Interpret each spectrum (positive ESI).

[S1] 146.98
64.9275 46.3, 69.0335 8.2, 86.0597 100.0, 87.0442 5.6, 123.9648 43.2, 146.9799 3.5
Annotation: Reads as inorganic or metal-containing ion. A better scan would help confirm this. Confidence 0.78. RT 625 s.

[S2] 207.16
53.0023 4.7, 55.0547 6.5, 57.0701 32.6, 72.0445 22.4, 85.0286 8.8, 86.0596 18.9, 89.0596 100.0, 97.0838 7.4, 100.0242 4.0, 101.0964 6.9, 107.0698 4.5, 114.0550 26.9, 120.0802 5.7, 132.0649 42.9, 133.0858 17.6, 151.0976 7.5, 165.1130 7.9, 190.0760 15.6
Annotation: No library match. Formula: undetermined. Small ions: 165.1130 C8H13N4+, 151.0976 C7H11N4+, 133.0858 C6H13O3+, 101.0964 C6H13O+, 89.0596 C4H9O2+, 57.0701 C4H9+. RT 626 s.

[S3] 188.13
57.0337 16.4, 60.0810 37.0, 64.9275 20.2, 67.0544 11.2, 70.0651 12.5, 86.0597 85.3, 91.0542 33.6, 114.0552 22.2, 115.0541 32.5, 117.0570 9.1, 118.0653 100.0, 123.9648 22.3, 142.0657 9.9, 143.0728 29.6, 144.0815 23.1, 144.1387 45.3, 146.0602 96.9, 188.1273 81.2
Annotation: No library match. Formula: undetermined. Small ions: 144.1387 C8H18NO+, 118.0653 C8H8N+, 115.0541 C9H7+, 114.0552 C5H8NO2+, 70.0651 C4H8N+, 67.0544 C5H7+, 60.0810 C3H10N+, 57.0337 C3H5O+. RT 625 s.

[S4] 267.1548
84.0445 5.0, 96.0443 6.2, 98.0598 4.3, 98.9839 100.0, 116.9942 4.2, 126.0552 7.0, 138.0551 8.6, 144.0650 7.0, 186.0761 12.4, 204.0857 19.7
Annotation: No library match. Formula: undetermined. RT 626 s.

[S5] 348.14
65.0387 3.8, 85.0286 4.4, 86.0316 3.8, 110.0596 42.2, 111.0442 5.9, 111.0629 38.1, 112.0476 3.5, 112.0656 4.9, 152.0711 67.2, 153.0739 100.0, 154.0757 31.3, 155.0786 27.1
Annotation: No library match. Formula: undetermined. Small ions: 152.0711 C8H10NO2+, 111.0442 C6H7O2+, 110.0596 C6H8NO+. RT 626 s.

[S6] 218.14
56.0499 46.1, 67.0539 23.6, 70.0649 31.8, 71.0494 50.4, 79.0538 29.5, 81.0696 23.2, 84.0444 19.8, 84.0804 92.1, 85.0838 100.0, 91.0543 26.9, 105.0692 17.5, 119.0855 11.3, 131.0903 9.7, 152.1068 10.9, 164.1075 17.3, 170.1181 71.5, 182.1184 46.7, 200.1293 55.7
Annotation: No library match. Formula: undetermined. Small ions: 170.1181 C9H16NO2+, 164.1075 C10H14NO+, 152.1068 C9H14NO+, 84.0804 C5H10N+, 84.0444 C4H6NO+, 81.0696 C6H9+, 71.0494 C4H7O+, 70.0649 C4H8N+, 67.0539 C5H7+, 56.0499 C3H6N+. RT 624 s.

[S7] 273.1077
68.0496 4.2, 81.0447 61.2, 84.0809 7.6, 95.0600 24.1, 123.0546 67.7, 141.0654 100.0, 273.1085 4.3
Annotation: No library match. Formula: undetermined. Small ions: 141.0654 C6H9N2O2+, 95.0600 C5H7N2+, 84.0809 C5H10N+, 81.0447 C4H5N2+. RT 626 s.

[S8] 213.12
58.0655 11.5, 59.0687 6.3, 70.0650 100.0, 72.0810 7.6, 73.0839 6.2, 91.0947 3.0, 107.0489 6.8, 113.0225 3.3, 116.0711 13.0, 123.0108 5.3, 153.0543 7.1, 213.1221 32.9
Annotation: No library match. Formula: undetermined. Small ions: 116.0711 C5H10NO2+, 72.0810 C4H10N+, 70.0650 C4H8N+, 58.0655 C3H8N+. RT 624 s.

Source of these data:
Organism or sample type: Homo sapiens
Acquired on: Q Exactive
Extract: chloroform/methanol/water (1:3:1)
Clinical group: resistant hypertension patients
Method: pHILIC, Q Exactive, positive mode MS/MS
Smoking: NonSmoker
Material: urine
Data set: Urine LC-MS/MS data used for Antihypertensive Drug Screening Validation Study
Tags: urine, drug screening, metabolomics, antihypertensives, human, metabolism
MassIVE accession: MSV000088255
